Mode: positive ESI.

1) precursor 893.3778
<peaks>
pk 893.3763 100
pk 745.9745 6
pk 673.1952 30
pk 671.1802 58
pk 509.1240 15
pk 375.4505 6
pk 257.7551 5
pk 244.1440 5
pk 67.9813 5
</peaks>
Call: Best ion formula, uncertain: C42H62NaO19+. It comes off at 4.9 min.
Peak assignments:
  893.3763 precursor
  673.1952 C27H38NaO18+

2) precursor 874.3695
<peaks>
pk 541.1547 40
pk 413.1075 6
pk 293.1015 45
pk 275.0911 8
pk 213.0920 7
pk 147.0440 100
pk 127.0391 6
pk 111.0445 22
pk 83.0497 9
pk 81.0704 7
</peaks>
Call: Low-mass fragments fit 111.0445 C6H7O2+, 83.0497 C5H7O+, 81.0704 C6H9+. It comes off at 5.2 min.

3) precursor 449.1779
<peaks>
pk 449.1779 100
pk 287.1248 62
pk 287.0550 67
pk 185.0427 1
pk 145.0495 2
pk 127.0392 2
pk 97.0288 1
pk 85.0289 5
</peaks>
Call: Ion C21H30NaO9+, likely [M+Na]+ of C21H30O9; structure open. It comes off at 4.6 min.

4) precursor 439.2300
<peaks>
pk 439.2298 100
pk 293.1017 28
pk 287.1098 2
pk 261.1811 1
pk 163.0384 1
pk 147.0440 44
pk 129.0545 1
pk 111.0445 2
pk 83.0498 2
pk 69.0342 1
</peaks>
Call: Low-mass fragments fit 111.0445 C6H7O2+. It comes off at 5.3 min.

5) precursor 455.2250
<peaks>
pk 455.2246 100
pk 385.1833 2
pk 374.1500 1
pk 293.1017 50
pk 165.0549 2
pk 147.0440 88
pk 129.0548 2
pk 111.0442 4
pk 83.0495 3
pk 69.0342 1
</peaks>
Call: Ranked ion formulas (unconfirmed): C21H36NaO9+ (score 0.31, explains 96%). It comes off at 4.7 min.

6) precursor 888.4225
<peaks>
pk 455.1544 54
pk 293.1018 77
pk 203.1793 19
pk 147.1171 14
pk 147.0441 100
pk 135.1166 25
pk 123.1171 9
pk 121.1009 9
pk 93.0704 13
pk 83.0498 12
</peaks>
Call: Ion C42H66NO19+, likely [M+NH4]+ of C42H62O19; structure open. It comes off at 5.3 min.
Peak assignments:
  455.1544 C21H27O11+
  293.1018 C15H17O6+
  203.1793 C15H23+
  147.1171 C11H15+
  147.0441 C9H7O2+
  135.1166 C10H15+
  123.1171 C9H15+
  121.1009 C9H13+
  93.0704 C7H9+
  83.0498 C5H7O+

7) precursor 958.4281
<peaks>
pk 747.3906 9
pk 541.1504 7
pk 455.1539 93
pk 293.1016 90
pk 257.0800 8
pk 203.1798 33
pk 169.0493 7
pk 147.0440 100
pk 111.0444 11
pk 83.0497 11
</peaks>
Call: Low-mass fragments fit 111.0444 C6H7O2+, 83.0497 C5H7O+. It comes off at 5.2 min.

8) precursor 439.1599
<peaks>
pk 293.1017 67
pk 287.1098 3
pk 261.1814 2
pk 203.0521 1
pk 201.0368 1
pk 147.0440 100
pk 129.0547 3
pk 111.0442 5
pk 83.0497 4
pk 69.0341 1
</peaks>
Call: Best ion formula, uncertain: C21H27O10+. It comes off at 5.3 min.
Peak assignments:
  293.1017 C15H17O6+ loss of C6H10O4
  147.0440 C9H7O2+
  111.0442 C6H7O2+

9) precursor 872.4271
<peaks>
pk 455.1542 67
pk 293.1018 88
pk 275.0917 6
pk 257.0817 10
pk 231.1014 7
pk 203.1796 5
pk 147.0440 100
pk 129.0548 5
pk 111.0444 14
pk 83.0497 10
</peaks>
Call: Ion C42H66NO18+, likely [M+NH4]+ of C42H62O18; structure open. It comes off at 5.0 min.
Peak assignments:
  455.1542 C21H27O11+
  293.1018 C15H17O6+
  275.0917 C15H15O5+
  257.0817 C15H13O4+
  231.1014 C14H15O3+
  203.1796 C15H23+
  147.0440 C9H7O2+
  129.0548 C6H9O3+
  111.0444 C6H7O2+
  83.0497 C5H7O+

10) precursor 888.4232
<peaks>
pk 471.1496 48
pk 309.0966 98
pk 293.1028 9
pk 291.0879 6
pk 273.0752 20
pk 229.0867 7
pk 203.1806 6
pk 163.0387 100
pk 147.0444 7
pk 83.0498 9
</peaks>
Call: Best ion formula, uncertain: C42H66NO19+. It comes off at 4.9 min.
Peak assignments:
  471.1496 C21H27O12+
  309.0966 C15H17O7+
  293.1028 C15H17O6+
  291.0879 C15H15O6+
  273.0752 C15H13O5+
  229.0867 C14H13O3+
  203.1806 C15H23+
  163.0387 C9H7O3+
  147.0444 C9H7O2+
  83.0498 C5H7O+

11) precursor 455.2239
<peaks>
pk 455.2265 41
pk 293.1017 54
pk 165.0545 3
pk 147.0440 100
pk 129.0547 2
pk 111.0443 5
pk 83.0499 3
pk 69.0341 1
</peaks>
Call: Ranked ion formulas (unconfirmed): C27H35O4S+ (score 0.08, explains 100%). It comes off at 4.8 min.

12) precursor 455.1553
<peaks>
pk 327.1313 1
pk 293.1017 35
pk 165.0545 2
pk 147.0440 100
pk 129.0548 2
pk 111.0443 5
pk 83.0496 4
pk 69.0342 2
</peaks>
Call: Best ion formula, uncertain: C21H27O11+. It comes off at 4.8 min.
Chance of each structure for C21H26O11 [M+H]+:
  O=C(C=Cc1ccc(O)cc1)OC1C(O)C=CC(OC2OC(CO)C(O)C(O)C2O)C1O (in silico) (0.13)
  not listed (0.87)
Peak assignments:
  293.1017 C15H17O6+ loss of C6H10O5
  147.0440 C9H7O2+
  111.0443 C6H7O2+

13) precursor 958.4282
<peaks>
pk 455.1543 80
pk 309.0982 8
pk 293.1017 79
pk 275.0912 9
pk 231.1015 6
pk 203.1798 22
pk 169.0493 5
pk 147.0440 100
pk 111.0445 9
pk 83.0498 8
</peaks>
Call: Low-mass fragments fit 111.0445 C6H7O2+, 83.0498 C5H7O+. It comes off at 5.2 min.

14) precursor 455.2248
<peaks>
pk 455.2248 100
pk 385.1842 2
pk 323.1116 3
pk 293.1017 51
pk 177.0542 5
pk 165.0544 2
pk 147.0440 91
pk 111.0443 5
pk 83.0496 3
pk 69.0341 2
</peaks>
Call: Ranked ion formulas (unconfirmed): C21H36NaO9+ (score 0.55, explains 100%). Top candidate: [M+Na]+ of C21H36O9. If C21H36NaO9+: peaks explained: 293.1017 C13H18NaO6+, 177.0542 C10H9O3+, 147.0440 C9H7O2+, 111.0443 C6H7O2+. It comes off at 4.7 min.

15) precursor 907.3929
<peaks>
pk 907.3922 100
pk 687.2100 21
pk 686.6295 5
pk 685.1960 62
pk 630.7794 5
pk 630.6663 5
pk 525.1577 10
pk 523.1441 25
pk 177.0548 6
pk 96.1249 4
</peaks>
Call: Ion C43H64NaO19+, likely [M+Na]+ of C43H64O19; structure open. Likely class: Prenol lipids. It comes off at 4.9 min.
Peak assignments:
  907.3922 precursor
  687.2100 C28H40NaO18+
  525.1577 C22H30NaO13+
  177.0548 C10H9O3+

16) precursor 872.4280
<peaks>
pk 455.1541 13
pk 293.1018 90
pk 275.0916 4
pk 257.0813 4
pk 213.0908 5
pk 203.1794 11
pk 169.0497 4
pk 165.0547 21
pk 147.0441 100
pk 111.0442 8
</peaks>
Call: Ion C42H66NO18+, likely [M+NH4]+ of C42H62O18; structure open. It comes off at 5.3 min.
Peak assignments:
  455.1541 C21H27O11+
  293.1018 C15H17O6+
  257.0813 C15H13O4+
  213.0908 C14H13O2+
  203.1794 C15H23+
  169.0497 C8H9O4+
  165.0547 C9H9O3+
  147.0441 C9H7O2+
  111.0442 C6H7O2+

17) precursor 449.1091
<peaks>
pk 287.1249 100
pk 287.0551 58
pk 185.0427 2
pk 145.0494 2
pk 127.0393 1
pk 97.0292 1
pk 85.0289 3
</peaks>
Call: Ion formula C21H21O11+; adduct and structure open. It comes off at 4.6 min.

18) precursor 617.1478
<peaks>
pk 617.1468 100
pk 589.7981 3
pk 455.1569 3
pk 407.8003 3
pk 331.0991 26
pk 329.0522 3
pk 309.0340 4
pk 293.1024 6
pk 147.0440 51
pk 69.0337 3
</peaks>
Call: Likely kaempferol-3-O-rutinoside, CC1OC(OCC2OC(Oc3c(-c4ccc(O)cc4)oc4cc(O)cc(O)c4c3=O)C(O)C(O)C2O)C(O)C(O)C1O or a close isomer (C27H30O15, [M+Na]+). Likely class: Flavonoids. It comes off at 4.6 min.
Chance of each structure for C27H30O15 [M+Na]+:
  kaempferol-3-O-rutinoside, CC1OC(OCC2OC(Oc3c(-c4ccc(O)cc4)oc4cc(O)cc(O)c4c3=O)C(O)C(O)C2O)C(O)C(O)C1O (0.46)
  Kaempferol-7-O-neohesperidoside, CC1OC(OC2C(Oc3c(-c4ccc(O)cc4)oc4cc(O)cc(O)c4c3=O)OC(CO)C(O)C2O)C(O)C(O)C1O (0.08)
  kaempfenol-3-rham(4)-gluc, CC1OC(OC2C(CO)OC(Oc3c(-c4ccc(O)cc4)oc4cc(O)cc(O)c4c3=O)C(O)C2O)C(O)C(O)C1O (0.04)
  not listed (0.42)
Peak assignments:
  617.1468 precursor
  455.1569 C21H27O11+ loss of C6H3NaO4
  331.0991 C12H20NaO9+
  329.0522 C13H13O10+
  293.1024 C15H17O6+
  147.0440 C9H7O2+
  69.0337 C4H5O+

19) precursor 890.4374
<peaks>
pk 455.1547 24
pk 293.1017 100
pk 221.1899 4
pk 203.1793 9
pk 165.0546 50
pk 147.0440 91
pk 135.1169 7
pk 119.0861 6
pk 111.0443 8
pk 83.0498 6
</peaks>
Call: Low-mass fragments fit 135.1169 C10H15+, 119.0861 C9H11+, 111.0443 C6H7O2+, 83.0498 C5H7O+. It comes off at 5.1 min.

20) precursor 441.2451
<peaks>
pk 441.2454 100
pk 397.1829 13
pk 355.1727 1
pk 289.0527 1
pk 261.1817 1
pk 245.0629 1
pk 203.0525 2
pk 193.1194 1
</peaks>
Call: Ion C21H38NaO8+, likely [M+Na]+ of C21H38O8; structure open. It comes off at 5.1 min.
Peak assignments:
  441.2454 precursor
  397.1829 C18H30NaO8+ loss of C3H8
  355.1727 C16H28NaO7+ loss of C5H10O
  245.0629 C8H14NaO7+ loss of C13H24O
  203.0525 C6H12NaO6+
  193.1194 C10H18NaO2+

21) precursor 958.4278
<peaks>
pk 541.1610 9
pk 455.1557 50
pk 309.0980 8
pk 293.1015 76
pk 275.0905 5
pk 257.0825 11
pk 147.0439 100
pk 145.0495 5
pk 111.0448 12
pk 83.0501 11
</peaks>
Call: Low-mass fragments fit 111.0448 C6H7O2+, 83.0501 C5H7O+. It comes off at 5.2 min.

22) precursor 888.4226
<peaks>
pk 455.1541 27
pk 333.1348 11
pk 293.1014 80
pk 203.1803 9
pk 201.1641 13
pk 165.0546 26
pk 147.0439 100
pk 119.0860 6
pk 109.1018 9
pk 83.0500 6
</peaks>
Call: Ion C42H66NO19+, likely [M+NH4]+ of C42H62O19; structure open. It comes off at 5.0 min.
Peak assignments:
  455.1541 C21H27O11+
  333.1348 C18H21O6+
  293.1014 C15H17O6+
  203.1803 C15H23+
  201.1641 C15H21+
  165.0546 C9H9O3+
  147.0439 C9H7O2+
  119.0860 C9H11+
  109.1018 C8H13+
  83.0500 C5H7O+

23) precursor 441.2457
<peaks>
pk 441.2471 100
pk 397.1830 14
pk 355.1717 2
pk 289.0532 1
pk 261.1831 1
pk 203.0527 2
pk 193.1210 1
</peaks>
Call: Ion C21H38NaO8+, likely [M+Na]+ of C21H38O8; structure open. It comes off at 5.2 min.
Peak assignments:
  441.2471 precursor
  397.1830 C18H30NaO8+ loss of C3H8
  355.1717 C16H28NaO7+ loss of C5H10O
  261.1831 C15H26NaO2+ loss of C6H12O6
  203.0527 C6H12NaO6+

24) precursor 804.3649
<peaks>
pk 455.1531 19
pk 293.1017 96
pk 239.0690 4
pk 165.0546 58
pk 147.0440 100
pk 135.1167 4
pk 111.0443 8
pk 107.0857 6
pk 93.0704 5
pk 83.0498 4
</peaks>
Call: Low-mass fragments fit 111.0443 C6H7O2+, 107.0857 C8H11+. It comes off at 4.8 min.

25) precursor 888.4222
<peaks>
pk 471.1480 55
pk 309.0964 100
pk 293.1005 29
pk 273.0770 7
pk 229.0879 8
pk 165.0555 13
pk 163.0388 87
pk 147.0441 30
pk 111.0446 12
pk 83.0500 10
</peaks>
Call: Best ion formula, uncertain: C42H66NO19+. It comes off at 4.9 min.
Peak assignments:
  471.1480 C31H21NO4+•
  309.0964 C15H17O7+
  273.0770 C15H13O5+
  165.0555 C9H9O3+
  163.0388 C9H7O3+
  147.0441 C9H7O2+
  111.0446 C6H7O2+
  83.0500 C5H7O+

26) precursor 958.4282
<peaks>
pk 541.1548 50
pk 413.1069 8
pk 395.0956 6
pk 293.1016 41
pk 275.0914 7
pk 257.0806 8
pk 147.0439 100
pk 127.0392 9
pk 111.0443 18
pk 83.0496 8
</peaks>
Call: Low-mass fragments fit 111.0443 C6H7O2+, 83.0496 C5H7O+. It comes off at 5.1 min.

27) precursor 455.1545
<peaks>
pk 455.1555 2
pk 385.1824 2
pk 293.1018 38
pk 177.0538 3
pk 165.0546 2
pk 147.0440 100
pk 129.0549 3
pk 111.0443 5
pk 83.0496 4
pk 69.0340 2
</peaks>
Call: Best ion formula, uncertain: C21H27O11+. It comes off at 4.6 min.
Chance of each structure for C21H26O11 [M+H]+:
  O=C(C=Cc1ccc(O)cc1)OC1C(O)C=CC(OC2OC(CO)C(O)C(O)C2O)C1O (in silico) (0.13)
  not listed (0.87)
Peak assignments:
  455.1555 precursor
  293.1018 C15H17O6+ loss of C6H10O5
  147.0440 C9H7O2+
  111.0443 C6H7O2+
  83.0496 C5H7O+

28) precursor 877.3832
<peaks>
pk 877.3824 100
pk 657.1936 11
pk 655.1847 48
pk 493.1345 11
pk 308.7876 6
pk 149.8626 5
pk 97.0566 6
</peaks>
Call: Ion C42H62NaO18+, likely [M+Na]+ of C42H62O18; structure open. This ion alone may not settle the call. It comes off at 5.2 min.
Peak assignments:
  877.3824 precursor
  655.1847 C27H36NaO17+

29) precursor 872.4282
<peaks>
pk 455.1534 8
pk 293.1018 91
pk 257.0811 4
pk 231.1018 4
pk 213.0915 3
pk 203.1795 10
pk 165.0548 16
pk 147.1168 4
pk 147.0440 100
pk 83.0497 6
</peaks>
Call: Ion C42H66NO18+, likely [M+NH4]+ of C42H62O18; structure open. It comes off at 5.4 min.
Peak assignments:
  293.1018 C15H17O6+
  257.0811 C15H13O4+
  203.1795 C15H23+
  165.0548 C9H9O3+
  147.0440 C9H7O2+
  83.0497 C5H7O+

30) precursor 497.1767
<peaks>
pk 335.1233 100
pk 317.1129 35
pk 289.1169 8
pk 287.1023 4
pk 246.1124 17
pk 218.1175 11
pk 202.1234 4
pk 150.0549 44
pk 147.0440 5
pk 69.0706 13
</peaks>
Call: Ion C22H29N2O11+, likely [M+H]+ of C22H28N2O11; structure open. It comes off at 4.8 min.
Peak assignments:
  335.1233 C16H19N2O6+ loss of C6H10O5
  317.1129 C16H17N2O5+ loss of C6H12O6
  287.1023 C15H15N2O4+
  246.1124 C14H16NO3+
  218.1175 C13H16NO2+
  202.1234 C13H16NO+
  150.0549 C8H8NO2+
  147.0440 C9H7O2+
  69.0706 C5H9+

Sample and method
Organism or sample type: Rhaphiolepis umbellata
Instrument: Orbitrap Fusion
Setting: botanical garden, adult live plants
Material: leaf
Title: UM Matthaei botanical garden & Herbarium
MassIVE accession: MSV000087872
